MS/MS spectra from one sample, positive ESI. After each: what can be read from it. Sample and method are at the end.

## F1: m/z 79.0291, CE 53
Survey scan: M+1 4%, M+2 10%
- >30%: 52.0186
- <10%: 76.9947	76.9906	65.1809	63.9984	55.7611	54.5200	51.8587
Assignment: Ion C4H3N2+, likely [M+H]+ of C4H2N2; structure open. tR 1304 s.
Fragment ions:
52.0186 = C3H2N+ loss of HCN

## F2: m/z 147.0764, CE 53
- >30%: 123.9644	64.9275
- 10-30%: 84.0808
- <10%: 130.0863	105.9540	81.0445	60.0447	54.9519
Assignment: The ion is C5H11N2O3+. Some main peaks are unassigned, so the spectrum may be mixed. The spectrum may be mixed. tR 1305 s.

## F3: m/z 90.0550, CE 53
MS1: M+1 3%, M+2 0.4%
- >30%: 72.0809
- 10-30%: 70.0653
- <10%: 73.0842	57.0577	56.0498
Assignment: The ion is C3H8NO2+. Some main peaks are unassigned, so the spectrum may be mixed. tR 1307 s.

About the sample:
Sample origin: Mus musculus
Instrument: Thermo Q Exactive Orbitrap
Study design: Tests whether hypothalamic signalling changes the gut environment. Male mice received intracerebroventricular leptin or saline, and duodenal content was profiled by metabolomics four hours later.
Material: duodenum intestinal content
Treatment: vehicle (saline)
Time: 4 h after injection
This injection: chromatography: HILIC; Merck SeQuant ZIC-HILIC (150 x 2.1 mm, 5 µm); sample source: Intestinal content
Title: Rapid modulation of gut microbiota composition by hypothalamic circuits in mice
